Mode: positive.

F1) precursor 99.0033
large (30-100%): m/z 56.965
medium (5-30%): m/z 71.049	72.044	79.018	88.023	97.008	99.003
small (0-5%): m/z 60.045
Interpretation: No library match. No confident formula. The spectrum may be mixed. Retention 1.8 min. Energy setting: 40.

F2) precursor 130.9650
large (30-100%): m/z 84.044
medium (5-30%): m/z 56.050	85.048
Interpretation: Likely inorganic or metal-containing ion. A better scan would help confirm this. The spectrum may be mixed. Retention 1.8 min. Energy setting: 40.

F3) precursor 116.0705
large (30-100%): m/z 70.065 [C4H8N+ (loss of CH2O2)]	93.036
medium (5-30%): m/z 56.965	69.034 [C4H5O+ (loss of CH5NO)]	69.070	71.049 [C4H7O+ (loss of CH3NO)]	72.044 [C3H6NO+ (loss of C2H4O)]	75.026	80.945	88.076 [C4H10NO+ (loss of CO)]	98.984	99.044 [C5H7O2+ (loss of NH3)]	116.070 [C5H10NO2+ precursor]
small (0-5%): m/z 74.060 [C3H8NO+ (loss of C2H2O)]
Interpretation: Ion formula probably C5H10NO2+. Retention 1.8 min. Energy setting: 40.

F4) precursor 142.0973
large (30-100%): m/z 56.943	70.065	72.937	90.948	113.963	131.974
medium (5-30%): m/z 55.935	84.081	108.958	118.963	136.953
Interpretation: Ion C6H12N3O+, likely [M+H]+ of C6H11N3O; structure open. Some main peaks are unassigned, so the spectrum may be mixed. The spectrum may be mixed. Retention 1.9 min. Energy setting: 40.

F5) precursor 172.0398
large (30-100%): m/z 56.965	84.960
medium (5-30%): m/z 83.085	84.044 [C4H6NO+ (loss of CH5NaOS)]	89.071	90.904	102.970	148.976	149.941	154.941
small (0-5%): m/z 120.981	167.951
Interpretation: Ion C5H11NNaO2S+, likely [M+Na]+ of C5H11NO2S; structure open. Another ion of the same compound would help confirm this. The spectrum may be mixed. Retention 1.8 min. Energy setting: 40.

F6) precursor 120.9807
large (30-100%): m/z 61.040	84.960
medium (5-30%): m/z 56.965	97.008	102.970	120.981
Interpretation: Likely inorganic or metal-containing ion. Retention 1.8 min. Energy setting: 40.

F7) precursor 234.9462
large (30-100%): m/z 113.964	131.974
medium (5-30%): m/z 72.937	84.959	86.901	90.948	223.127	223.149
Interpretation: Likely inorganic or metal-containing ion. Retention 2.0 min. Energy setting: 40.

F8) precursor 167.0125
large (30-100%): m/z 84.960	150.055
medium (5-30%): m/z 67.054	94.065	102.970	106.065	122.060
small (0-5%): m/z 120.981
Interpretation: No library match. No confident formula. Retention 1.9 min. Energy setting: 40.

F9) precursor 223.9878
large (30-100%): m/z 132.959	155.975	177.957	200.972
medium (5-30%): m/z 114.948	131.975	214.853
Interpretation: Likely inorganic or metal-containing ion. Retention 1.7 min. Energy setting: 40.

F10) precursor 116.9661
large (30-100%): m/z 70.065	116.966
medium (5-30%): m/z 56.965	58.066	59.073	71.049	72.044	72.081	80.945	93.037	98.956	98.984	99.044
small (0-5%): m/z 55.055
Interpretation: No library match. No confident formula. Mass differences fit 2 H2O to 80.945. The spectrum may be mixed. Retention 1.8 min. Energy setting: 40.

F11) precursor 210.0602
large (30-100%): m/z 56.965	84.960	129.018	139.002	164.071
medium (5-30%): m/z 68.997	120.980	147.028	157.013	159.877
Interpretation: Likely Citric acid, O=C(O)CC(O)(CC(=O)O)C(=O)O (C6H8O7, [M+NH4]+). Some main peaks are unassigned, so the spectrum may be mixed. Retention 1.9 min. Energy setting: 40.

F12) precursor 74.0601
large (30-100%): m/z 74.060 [C3H8NO+ precursor]
medium (5-30%): m/z 56.050 [C3H6N+ (loss of H2O)]	56.965	57.034 [C3H5O+ (loss of NH3)]
small (0-5%): m/z 51.746	55.055	58.005	58.029 [C2H4NO+ (loss of CH4)]	70.701
Interpretation: Ion C3H8NO+, likely [M+H]+ of C3H7NO; structure open. Retention 1.8 min. Energy setting: 40.
Candidates for C3H7NO [M+H]+, with the chance of each: Aminoacetone, CC(=O)CN, p=26%; Propanamide, CCC(N)=O, p=4%; 3-Aminopropanal, NCCC=O, p=3%; none of these, p=67%

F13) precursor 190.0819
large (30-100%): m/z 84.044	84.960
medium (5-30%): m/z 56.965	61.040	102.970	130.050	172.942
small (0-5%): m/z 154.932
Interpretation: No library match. No confident formula. Mass differences fit C5H7NO3 to 61.040. Retention 1.9 min. Energy setting: 40.

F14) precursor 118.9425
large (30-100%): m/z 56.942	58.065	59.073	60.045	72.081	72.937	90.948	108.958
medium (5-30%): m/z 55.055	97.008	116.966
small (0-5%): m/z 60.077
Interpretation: Likely iron adduct ion: FeCH3O3+. Retention 1.9 min. Energy setting: 40.

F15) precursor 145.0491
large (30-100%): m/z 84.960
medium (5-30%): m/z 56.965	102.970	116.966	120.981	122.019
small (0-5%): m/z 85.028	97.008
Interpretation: Ion formula probably C6H9O4+. Some main peaks are unassigned, so the spectrum may be mixed. The spectrum may be mixed. Retention 1.8 min. Energy setting: 40.

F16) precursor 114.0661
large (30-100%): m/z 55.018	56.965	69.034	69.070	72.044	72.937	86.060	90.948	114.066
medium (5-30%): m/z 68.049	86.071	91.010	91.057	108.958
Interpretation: Ion C4H8N3O+, likely [M+H]+ of C4H7N3O; structure open. The spectrum may be mixed. Retention 1.9 min. Energy setting: 40.

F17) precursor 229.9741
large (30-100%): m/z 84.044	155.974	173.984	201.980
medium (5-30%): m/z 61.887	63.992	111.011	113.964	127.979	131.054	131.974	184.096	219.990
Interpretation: Likely inorganic or metal-containing ion. Retention 1.8 min. Energy setting: 40.

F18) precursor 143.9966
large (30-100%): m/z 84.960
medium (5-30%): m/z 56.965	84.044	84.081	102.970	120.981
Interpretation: Likely inorganic or metal-containing ion. Retention 1.8 min. Energy setting: 40.

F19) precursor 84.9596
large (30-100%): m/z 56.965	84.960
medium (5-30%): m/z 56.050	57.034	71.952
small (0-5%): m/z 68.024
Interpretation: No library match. No confident formula. Mass differences fit CO to 56.965. Retention 1.8 min. Energy setting: 40.

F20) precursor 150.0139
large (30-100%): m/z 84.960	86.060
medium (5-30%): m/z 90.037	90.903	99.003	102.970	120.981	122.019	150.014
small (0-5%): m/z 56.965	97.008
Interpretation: Likely inorganic or metal-containing ion. A better scan would help confirm this. The spectrum may be mixed. Retention 1.8 min. Energy setting: 40.

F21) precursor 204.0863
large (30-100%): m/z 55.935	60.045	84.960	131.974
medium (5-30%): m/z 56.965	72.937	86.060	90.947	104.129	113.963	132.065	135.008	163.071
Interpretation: Ion formula probably C8H14NO5+. Some main peaks are unassigned, so the spectrum may be mixed. Retention 1.8 min. Energy setting: 40.

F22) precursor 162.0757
large (30-100%): m/z 56.050 [C3H6N+ (loss of C3H6O4)]	74.060 [C3H8NO+ (loss of C3H4O3)]	84.960	102.055 [C4H8NO2+ (loss of C2H4O2)]	120.066 [C4H10NO3+ (loss of C2H2O)]
medium (5-30%): m/z 56.965	98.060 [C5H8NO+ (loss of CH2O2 + H2O)]	102.970	116.966	116.973	117.980	120.981	139.983
Interpretation: Ion C6H12NO4+, likely [M+H]+ of C6H11NO4; structure open. Likely class: Carboxylic acids and derivatives. Retention 1.7 min. Energy setting: 40.
Candidates for C6H11NO4 [M+H]+, with the chance of each: N-acetyl-threonine, CC(=O)NC(C(=O)O)C(C)O, p=11%; none of these, p=89%

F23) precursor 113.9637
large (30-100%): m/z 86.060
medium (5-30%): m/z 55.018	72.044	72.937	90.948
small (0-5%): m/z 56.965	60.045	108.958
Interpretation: Likely iron adduct ion: FeC2H4NO+. A better scan would help confirm this. The spectrum may be mixed. Retention 1.9 min. Energy setting: 40.

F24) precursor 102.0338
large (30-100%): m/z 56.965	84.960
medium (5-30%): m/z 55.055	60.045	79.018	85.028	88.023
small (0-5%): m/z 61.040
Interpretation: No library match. No confident formula. Retention 1.7 min. Energy setting: 40.

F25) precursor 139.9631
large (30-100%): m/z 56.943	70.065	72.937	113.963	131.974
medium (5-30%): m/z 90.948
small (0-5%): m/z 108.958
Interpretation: Likely inorganic or metal-containing ion. The spectrum may be mixed. Retention 1.8 min. Energy setting: 40.

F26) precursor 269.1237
large (30-100%): m/z 110.072 [C5H8N3+ (loss of C6H9NO4)]
medium (5-30%): m/z 54.958	72.044 [C3H6NO+ (loss of C8H11N3O3)]	132.840	156.077 [C6H10N3O2+ (loss of C5H7NO2)]	269.124 [C11H17N4O4+ precursor]
Interpretation: [M+H]+ of C11H16N4O4; best candidate, uncertain: N-Acetyl-L-carnosine, CC(=O)NCCC(=O)NC(Cc1cnc[nH]1)C(=O)O. Likely class: Carboxylic acids and derivatives. Retention 1.7 min. Energy setting: 40.
Candidates for C11H16N4O4 [M+H]+, with the chance of each: N-Acetyl-L-carnosine, CC(=O)NCCC(=O)NC(Cc1cnc[nH]1)C(=O)O, p=58%; Hydroxyprolyl-Histidine, O=C(O)C(Cc1cnc[nH]1)NC(=O)C1CC(O)CN1, p=6%; none of these, p=36%

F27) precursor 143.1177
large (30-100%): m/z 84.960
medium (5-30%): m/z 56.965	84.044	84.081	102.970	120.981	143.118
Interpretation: Ion formula probably C7H15N2O+. This spectrum alone may not be enough to confirm it. Some main peaks are unassigned, so the spectrum may be mixed. Retention 1.8 min. Energy setting: 40.

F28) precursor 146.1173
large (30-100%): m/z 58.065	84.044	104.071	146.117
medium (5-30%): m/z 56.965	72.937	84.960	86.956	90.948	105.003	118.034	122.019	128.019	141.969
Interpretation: Ion formula C7H16NO2+; adduct and structure open. Retention 1.7 min. Energy setting: 40.

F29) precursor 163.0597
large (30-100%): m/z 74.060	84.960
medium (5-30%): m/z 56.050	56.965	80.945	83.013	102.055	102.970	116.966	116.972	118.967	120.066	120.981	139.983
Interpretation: Ion formula probably C6H11O5+. Some main peaks are unassigned, so the spectrum may be mixed. The spectrum may be mixed. Retention 1.7 min. Energy setting: 40.

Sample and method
Source: Canis lupus familiaris
Acquired on: Thermo Q Exactive Orbitrap
Material: serum
This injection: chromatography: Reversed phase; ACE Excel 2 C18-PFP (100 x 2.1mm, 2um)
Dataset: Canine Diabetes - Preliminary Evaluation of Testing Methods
